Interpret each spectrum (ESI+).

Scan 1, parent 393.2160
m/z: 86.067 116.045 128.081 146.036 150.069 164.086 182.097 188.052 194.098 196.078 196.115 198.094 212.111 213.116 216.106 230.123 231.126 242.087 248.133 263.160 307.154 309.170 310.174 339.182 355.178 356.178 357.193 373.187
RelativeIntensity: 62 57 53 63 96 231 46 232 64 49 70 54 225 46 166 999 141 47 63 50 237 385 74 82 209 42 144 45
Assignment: Precursor loses 2 H2O to 357.193. By mass alone: 128.081 C5H10N3O+. It comes off at 0.9 min.

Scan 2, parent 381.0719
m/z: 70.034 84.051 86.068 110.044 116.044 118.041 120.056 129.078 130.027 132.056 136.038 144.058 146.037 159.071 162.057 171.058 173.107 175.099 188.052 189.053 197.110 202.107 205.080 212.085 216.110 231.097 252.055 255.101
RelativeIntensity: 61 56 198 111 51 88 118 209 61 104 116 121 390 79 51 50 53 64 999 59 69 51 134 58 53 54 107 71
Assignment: Ranked ion formulas (unconfirmed): C11H17N4O9S+ 0.17. By mass alone: 173.107 C11H13N2+. It comes off at 0.9 min.

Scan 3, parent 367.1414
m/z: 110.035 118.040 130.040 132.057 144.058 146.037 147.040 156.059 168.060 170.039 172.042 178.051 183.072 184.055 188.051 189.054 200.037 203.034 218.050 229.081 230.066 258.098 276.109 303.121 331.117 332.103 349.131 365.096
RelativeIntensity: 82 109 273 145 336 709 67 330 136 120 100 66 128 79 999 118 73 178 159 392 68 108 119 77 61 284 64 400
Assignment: Precursor loses H2O + NH3 to 332.103. By mass alone: 118.040 C6H4N3+. It comes off at 1.0 min.

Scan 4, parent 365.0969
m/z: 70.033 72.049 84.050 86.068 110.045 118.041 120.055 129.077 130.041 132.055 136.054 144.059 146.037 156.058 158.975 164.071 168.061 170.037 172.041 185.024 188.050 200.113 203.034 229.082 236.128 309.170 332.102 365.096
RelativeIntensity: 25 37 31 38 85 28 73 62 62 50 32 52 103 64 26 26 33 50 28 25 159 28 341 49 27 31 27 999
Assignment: By mass alone: 132.055 C7H6N3+, 120.055 C6H6N3+. It comes off at 1.1 min.

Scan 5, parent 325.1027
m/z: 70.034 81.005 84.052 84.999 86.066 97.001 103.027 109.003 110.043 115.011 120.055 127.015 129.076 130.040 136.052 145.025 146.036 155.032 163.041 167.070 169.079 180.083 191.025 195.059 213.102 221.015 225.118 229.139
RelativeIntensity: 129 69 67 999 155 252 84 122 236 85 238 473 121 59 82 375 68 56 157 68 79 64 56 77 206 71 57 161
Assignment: By mass alone: 130.040 C7H4N3+, 120.055 C6H6N3+. It comes off at 1.1 min.

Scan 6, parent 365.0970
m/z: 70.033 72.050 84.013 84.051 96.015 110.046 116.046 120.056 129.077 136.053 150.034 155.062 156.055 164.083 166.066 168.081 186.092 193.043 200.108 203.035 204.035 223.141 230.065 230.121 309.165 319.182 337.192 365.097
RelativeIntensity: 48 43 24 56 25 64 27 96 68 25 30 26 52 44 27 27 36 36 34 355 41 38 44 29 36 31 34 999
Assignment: By mass alone: 166.066 C12H8N+, 156.055 C9H6N3+. It comes off at 1.2 min.

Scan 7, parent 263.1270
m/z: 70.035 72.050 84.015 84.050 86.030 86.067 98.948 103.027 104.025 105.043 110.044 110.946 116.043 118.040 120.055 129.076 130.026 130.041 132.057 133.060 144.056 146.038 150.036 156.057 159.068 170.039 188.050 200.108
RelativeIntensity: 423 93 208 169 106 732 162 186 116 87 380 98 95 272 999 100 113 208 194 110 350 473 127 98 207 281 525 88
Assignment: By mass alone: 120.055 C6H6N3+. It comes off at 1.2 min.

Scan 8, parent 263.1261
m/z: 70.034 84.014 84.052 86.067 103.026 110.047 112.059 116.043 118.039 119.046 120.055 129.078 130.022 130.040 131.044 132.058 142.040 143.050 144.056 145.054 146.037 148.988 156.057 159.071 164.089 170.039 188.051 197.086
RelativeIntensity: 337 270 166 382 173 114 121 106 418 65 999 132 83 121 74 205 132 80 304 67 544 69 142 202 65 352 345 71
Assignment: By mass alone: 120.055 C6H6N3+, 118.039 C6H4N3+. It comes off at 1.2 min.

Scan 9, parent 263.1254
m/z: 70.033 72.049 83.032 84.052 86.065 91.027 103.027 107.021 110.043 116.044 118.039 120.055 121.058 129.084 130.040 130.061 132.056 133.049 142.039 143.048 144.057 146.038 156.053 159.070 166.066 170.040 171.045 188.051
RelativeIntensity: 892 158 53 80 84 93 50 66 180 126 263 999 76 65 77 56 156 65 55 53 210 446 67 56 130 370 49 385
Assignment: By mass alone: 130.040 C7H4N3+, 120.055 C6H6N3+. It comes off at 1.4 min.

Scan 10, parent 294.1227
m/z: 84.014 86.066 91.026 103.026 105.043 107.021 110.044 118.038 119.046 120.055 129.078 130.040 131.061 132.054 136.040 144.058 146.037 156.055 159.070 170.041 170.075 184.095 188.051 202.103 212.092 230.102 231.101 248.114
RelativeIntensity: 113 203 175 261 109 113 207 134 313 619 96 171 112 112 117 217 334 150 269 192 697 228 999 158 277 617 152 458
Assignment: By mass alone: 156.055 C9H6N3+, 131.061 C8H7N2+. It comes off at 1.5 min.

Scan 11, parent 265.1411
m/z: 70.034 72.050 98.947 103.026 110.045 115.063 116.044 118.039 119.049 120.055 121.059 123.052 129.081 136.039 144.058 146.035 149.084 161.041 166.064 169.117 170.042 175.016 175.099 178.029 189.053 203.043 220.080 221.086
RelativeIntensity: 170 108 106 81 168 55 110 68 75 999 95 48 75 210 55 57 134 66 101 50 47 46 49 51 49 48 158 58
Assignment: Ranked ion formulas (unconfirmed): C11H17N6O2+ 0.13. By mass alone: 120.055 C6H6N3+. It comes off at 1.5 min.

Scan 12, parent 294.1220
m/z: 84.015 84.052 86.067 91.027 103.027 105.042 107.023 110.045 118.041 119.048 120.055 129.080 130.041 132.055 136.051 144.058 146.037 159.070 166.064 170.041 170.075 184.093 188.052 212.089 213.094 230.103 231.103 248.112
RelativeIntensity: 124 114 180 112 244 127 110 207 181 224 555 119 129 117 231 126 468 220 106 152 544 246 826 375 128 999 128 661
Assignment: By mass alone: 132.055 C7H6N3+, 120.055 C6H6N3+. It comes off at 1.5 min.

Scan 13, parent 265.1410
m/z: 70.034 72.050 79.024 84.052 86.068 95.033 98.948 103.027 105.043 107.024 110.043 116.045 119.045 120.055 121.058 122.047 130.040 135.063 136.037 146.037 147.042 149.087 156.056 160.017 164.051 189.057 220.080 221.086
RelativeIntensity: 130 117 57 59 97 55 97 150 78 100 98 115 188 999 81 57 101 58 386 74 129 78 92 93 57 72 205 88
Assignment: By mass alone: 130.040 C7H4N3+, 120.055 C6H6N3+. It comes off at 1.6 min.

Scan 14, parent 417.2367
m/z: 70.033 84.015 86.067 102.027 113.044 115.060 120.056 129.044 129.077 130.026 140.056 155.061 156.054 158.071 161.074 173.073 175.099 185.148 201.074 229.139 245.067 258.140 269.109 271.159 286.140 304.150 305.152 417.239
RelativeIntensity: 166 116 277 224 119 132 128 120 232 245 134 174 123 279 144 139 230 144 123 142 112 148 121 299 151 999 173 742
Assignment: By mass alone: 158.071 C9H8N3+, 129.044 C8H5N2+. It comes off at 1.6 min.

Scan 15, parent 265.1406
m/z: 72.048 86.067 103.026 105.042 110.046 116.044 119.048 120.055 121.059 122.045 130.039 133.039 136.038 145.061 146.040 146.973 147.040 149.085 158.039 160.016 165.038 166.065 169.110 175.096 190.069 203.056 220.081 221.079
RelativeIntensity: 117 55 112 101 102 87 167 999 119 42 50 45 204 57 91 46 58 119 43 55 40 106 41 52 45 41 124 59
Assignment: Precursor loses C2H7N to 220.081. By mass alone: 145.061 C5H9N2O3+, 120.055 C6H6N3+. It comes off at 1.6 min.

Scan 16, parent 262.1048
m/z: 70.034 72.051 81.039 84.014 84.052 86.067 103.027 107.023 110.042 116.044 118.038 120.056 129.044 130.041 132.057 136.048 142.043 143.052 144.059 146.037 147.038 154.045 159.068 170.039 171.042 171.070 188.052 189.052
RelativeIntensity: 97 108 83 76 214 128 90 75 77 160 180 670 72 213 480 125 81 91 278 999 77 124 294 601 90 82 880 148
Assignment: Ion formula probably C10H12N7O2+. This scan alone may not settle the call. It comes off at 1.7 min.

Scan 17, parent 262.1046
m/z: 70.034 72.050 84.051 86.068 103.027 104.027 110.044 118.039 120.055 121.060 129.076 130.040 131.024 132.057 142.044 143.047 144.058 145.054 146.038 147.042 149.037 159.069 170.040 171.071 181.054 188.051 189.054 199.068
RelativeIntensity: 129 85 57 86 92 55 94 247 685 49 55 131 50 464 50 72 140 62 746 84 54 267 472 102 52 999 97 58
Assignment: Ion formula probably C10H12N7O2+. This scan alone may not settle the call. Some main peaks are unassigned, so the spectrum may be mixed. It comes off at 1.7 min.

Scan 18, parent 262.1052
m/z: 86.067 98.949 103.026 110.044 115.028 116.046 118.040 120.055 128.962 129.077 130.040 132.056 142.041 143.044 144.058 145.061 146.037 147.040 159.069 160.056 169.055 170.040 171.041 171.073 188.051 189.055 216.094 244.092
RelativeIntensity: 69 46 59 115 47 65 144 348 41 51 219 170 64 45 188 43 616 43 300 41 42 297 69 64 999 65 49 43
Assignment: Ion formula probably C10H12N7O2+. This scan alone may not settle the call. Some main peaks are unassigned, so the spectrum may be mixed. It comes off at 1.7 min.

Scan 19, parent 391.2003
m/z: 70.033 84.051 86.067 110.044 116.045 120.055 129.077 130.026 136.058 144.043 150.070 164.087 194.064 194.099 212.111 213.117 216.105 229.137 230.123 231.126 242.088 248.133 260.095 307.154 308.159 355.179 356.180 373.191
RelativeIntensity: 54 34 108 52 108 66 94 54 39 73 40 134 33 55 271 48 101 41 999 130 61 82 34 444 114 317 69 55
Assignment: Precursor loses 2 H2O to 355.179. By mass alone: 120.055 C6H6N3+. It comes off at 1.7 min.

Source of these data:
Organism or sample type: Cortinarius collinitus
MS platform: impact HD
Material: mushroom fruiting body tissue
Setting: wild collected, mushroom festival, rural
Extract: methanol
Project: Mount Pisgah Mushrooms 2019 Samples
